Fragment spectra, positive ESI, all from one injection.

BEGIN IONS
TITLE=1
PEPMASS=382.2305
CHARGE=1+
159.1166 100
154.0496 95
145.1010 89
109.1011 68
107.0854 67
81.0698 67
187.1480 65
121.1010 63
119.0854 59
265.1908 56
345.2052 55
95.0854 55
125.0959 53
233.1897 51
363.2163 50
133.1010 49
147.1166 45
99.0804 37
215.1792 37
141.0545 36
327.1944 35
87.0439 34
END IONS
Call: Ion formula probably C21H33O6+. The selected precursor is its M+1 isotope peak. (p = 0.55). tR 4.2 min.

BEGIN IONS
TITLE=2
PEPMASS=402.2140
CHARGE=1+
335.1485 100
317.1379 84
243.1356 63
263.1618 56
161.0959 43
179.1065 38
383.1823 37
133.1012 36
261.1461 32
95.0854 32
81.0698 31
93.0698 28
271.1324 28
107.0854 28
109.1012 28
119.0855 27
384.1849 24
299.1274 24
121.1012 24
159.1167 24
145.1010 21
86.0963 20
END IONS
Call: Small ions: 159.1167 C12H15+, 145.1010 C11H13+, 119.0855 C9H11+, 109.1012 C8H13+, 107.0854 C8H11+, 95.0854 C7H11+, 93.0698 C7H9+, 81.0698 C6H9+. tR 4.1 min.

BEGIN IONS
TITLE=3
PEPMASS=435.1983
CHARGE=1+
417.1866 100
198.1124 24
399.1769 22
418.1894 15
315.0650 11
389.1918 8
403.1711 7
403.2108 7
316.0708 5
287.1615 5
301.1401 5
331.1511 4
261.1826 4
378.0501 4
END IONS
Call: Neutral losses: 2 H2O to 399.1769. tR 4.2 min.

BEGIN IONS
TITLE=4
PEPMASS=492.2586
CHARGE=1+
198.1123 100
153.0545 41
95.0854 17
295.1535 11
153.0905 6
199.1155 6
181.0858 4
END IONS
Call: Fragments: 198.1123 C10H16NO3+, 153.0545 C8H9O3+, 95.0854 C7H11+. Ion formula probably C26H38NO8+. (p = 0.81). tR 4.1 min.

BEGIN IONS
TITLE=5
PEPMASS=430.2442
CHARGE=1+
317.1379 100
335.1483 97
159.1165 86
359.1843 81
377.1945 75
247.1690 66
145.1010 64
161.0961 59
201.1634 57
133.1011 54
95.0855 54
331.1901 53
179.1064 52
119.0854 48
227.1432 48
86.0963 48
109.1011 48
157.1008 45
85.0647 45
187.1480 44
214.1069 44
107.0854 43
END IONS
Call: Ion formula probably C21H36NO8+. This ion alone may not settle the call. (p = 0.76). tR 4.2 min.

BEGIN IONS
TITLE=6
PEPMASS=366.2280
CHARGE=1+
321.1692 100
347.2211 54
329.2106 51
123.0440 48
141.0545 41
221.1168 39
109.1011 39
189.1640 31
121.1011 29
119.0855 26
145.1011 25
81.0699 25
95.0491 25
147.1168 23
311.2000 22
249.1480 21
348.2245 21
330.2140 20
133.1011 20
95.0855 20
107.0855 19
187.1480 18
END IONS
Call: Peaks explained: 321.1692 C18H25O5+, 221.1168 C13H17O3+, 141.0545 C7H9O3+, 123.0440 C7H7O2+. C20H32NO5+; most likely C20H28O5 as [M+NH4]+. No structure assigned. (p = 0.76). tR 4.1 min.

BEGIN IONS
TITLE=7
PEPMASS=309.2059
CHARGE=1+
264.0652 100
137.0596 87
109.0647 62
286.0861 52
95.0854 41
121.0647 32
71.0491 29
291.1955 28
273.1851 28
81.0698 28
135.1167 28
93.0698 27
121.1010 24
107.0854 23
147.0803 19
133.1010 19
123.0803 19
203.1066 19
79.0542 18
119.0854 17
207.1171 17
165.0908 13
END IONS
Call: Main product ions: 291.1955 C18H27O3+, 137.0596 C8H9O2+, 121.0647 C8H9O+, 109.0647 C7H9O+, 95.0854 C7H11+, 71.0491 C4H7O+. C18H29O4+; most likely C18H28O4 as [M+H]+. No structure assigned. (p = 0.76). tR 4.2 min.

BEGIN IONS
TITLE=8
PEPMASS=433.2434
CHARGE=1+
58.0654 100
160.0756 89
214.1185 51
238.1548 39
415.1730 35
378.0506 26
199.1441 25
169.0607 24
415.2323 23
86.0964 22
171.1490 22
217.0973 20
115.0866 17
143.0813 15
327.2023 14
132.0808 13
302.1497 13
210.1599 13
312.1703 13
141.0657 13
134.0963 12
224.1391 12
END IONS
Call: Fragments: 214.1185 C9H16N3O3+, 160.0756 C10H10NO+, 58.0654 C3H8N+. Tentatively CC(C)CC1NC(=O)C(C)N(C)C(=O)CNC(=O)C(C(O)c2ccccc2)N(C)C1=O or a related isomer (C22H32N4O5, [M+H]+). Likely class: Carboxylic acids and derivatives. (p = 0.63). tR 4.2 min.
Ranked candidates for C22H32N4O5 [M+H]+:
CC(C)CC1NC(=O)C(C)N(C)C(=O)CNC(=O)C(C(O)c2ccccc2)N(C)C1=O 0.63
none of these 0.37

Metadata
Species: Alternaria
MS platform: Q Exactive
Extract: ethyl acetate
Material: fungal culture extract
Method: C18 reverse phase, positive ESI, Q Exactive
Time: 3 weeks
Data set: Chemical and Genetic Fungal Diversity
